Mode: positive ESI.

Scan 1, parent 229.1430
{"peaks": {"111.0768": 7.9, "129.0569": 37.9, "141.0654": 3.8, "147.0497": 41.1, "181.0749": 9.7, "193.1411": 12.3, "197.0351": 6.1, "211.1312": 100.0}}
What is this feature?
Precursor loses H2O to 211.1312. Tentative composition C12H21O4+. This scan alone may not settle the call. Observed at 576 s.

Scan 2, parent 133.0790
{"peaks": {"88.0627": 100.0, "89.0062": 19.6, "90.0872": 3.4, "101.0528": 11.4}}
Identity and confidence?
Tentative composition C5H13N2S+. This scan alone may not settle the call. Some main peaks are unassigned, so the spectrum may be mixed. Observed at 577 s.

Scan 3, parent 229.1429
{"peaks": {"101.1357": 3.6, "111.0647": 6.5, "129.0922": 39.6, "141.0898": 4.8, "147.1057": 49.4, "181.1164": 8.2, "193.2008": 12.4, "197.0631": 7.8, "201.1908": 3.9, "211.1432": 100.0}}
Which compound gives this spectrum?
Tentative composition C12H21O4+. This scan alone may not settle the call. Some main peaks are unassigned, so the spectrum may be mixed. Observed at 577 s.

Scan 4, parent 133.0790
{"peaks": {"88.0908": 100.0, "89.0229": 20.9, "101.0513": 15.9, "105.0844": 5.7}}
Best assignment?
Tentative composition C5H13N2S+. This scan alone may not settle the call. Some main peaks are unassigned, so the spectrum may be mixed. Observed at 578 s.

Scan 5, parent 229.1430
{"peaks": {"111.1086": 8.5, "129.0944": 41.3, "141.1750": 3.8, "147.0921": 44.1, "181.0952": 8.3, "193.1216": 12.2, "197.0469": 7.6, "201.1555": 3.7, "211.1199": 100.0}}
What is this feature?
Precursor loses 2 H2O to 193.1216. Tentative composition C12H21O4+. This scan alone may not settle the call. Some main peaks are unassigned, so the spectrum may be mixed. Observed at 578 s.

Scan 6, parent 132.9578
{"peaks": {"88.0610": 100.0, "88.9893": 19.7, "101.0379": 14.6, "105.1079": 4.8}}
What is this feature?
Reads as inorganic or metal-containing ion. This scan alone may not settle the call. Observed at 579 s.

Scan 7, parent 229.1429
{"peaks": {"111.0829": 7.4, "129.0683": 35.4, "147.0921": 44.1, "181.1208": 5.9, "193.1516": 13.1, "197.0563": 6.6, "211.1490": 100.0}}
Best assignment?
Tentative composition C12H21O4+. This scan alone may not settle the call. Some main peaks are unassigned, so the spectrum may be mixed. Observed at 579 s.

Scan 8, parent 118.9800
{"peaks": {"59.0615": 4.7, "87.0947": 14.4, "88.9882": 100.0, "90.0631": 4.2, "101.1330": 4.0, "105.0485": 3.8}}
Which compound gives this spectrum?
Reads as inorganic or metal-containing ion. This scan alone may not settle the call. Observed at 580 s.

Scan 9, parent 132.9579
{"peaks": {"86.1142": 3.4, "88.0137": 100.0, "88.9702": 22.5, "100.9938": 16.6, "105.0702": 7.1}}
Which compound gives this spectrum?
Reads as inorganic or metal-containing ion. This scan alone may not settle the call. Observed at 580 s.

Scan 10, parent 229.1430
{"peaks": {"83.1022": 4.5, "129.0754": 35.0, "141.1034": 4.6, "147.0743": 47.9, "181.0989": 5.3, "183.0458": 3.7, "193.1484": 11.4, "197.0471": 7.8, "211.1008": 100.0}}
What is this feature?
Tentative composition C12H21O4+. This scan alone may not settle the call. Some main peaks are unassigned, so the spectrum may be mixed. Observed at 580 s.

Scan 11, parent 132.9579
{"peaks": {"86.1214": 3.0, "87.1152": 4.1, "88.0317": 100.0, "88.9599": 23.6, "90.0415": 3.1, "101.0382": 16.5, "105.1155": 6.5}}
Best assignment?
Reads as inorganic or metal-containing ion. This scan alone may not settle the call. Observed at 581 s.

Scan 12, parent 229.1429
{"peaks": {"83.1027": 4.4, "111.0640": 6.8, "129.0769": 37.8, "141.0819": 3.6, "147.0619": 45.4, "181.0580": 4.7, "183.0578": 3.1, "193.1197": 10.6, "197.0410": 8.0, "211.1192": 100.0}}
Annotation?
Ion formula C12H21O4+; adduct and structure open. This scan alone may not settle the call. Some main peaks are unassigned, so the spectrum may be mixed. Observed at 581 s.

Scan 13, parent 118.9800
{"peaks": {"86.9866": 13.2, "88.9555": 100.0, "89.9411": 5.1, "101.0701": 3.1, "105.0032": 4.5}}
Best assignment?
Reads as inorganic or metal-containing ion. Observed at 582 s.

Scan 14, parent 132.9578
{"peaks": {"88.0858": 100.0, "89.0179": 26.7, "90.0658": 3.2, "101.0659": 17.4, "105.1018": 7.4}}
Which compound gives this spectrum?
Reads as inorganic or metal-containing ion. This scan alone may not settle the call. Observed at 582 s.

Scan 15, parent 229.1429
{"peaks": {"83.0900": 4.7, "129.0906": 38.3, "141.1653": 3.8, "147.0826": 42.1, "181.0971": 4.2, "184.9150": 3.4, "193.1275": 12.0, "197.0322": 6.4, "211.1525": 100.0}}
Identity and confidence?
Tentative composition C12H21O4+. This scan alone may not settle the call. Some main peaks are unassigned, so the spectrum may be mixed. Observed at 582 s.

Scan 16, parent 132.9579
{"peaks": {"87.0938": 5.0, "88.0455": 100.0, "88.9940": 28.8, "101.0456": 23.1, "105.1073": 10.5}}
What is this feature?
Reads as inorganic or metal-containing ion. This scan alone may not settle the call. Observed at 583 s.

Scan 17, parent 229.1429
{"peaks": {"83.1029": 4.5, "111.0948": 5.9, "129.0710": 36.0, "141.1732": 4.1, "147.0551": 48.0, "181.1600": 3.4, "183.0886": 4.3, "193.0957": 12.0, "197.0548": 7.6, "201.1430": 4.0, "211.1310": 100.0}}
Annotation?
Precursor loses H2O to 211.1310. Tentative composition C12H21O4+. This scan alone may not settle the call. Observed at 583 s.

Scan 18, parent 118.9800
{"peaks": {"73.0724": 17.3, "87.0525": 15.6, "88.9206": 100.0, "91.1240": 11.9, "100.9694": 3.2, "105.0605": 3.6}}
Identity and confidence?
Reads as inorganic or metal-containing ion. This scan alone may not settle the call. Observed at 584 s.

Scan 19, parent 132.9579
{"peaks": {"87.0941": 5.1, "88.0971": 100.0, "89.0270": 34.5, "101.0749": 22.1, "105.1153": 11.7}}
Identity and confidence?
Reads as inorganic or metal-containing ion. This scan alone may not settle the call. Observed at 584 s.

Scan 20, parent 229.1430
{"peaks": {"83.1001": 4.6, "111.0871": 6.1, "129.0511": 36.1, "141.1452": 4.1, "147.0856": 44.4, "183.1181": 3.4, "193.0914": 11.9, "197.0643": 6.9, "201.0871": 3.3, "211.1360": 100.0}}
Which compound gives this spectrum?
Tentative composition C12H21O4+. This scan alone may not settle the call. Observed at 585 s.

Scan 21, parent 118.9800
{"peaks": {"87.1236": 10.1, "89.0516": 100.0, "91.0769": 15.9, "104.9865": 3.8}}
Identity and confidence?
Reads as inorganic or metal-containing ion. This scan alone may not settle the call. Observed at 585 s.

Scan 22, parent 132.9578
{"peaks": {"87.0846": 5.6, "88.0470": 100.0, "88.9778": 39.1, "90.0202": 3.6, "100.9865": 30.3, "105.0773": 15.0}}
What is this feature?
Reads as inorganic or metal-containing ion. This scan alone may not settle the call. Observed at 585 s.

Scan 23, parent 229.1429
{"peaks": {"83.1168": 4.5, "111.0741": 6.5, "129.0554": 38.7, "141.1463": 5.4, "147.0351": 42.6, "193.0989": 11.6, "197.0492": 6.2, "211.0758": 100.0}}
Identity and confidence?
Tentative composition C12H21O4+. This scan alone may not settle the call. Some main peaks are unassigned, so the spectrum may be mixed. Observed at 586 s.

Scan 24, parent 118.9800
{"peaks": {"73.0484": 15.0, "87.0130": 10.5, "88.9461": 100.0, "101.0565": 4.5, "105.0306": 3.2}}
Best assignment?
Reads as inorganic or metal-containing ion. This scan alone may not settle the call. Observed at 586 s.

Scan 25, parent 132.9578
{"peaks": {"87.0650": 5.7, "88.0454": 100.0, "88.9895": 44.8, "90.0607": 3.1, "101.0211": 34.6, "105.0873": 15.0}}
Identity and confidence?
Reads as inorganic or metal-containing ion. This scan alone may not settle the call. Observed at 586 s.

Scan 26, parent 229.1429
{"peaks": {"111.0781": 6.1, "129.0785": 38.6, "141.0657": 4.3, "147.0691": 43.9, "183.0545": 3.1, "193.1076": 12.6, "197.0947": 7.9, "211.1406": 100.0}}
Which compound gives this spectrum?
Ion formula C12H21O4+; adduct and structure open. This scan alone may not settle the call. Some main peaks are unassigned, so the spectrum may be mixed. Observed at 587 s.

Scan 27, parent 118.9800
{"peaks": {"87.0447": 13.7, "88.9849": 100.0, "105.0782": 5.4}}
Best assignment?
Reads as inorganic or metal-containing ion. This scan alone may not settle the call. Observed at 587 s.

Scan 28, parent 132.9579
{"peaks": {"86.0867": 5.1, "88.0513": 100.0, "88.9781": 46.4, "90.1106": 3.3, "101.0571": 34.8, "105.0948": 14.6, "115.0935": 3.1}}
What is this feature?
Reads as inorganic or metal-containing ion. This scan alone may not settle the call. Observed at 588 s.

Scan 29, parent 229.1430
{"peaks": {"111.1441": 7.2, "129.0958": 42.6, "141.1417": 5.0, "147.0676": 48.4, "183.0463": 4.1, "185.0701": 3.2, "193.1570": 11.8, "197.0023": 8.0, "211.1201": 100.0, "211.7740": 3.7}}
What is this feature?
Ion formula C12H21O4+; adduct and structure open. This scan alone may not settle the call. Some main peaks are unassigned, so the spectrum may be mixed. Observed at 588 s.

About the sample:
Sample origin: Homo sapiens
Acquired on: LTQ Orbitrap Velos (Thermo Scientific)
Material: maternal plasma
Data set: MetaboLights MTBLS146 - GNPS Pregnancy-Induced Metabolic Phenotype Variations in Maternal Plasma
Tags: Homo sapiens
Repository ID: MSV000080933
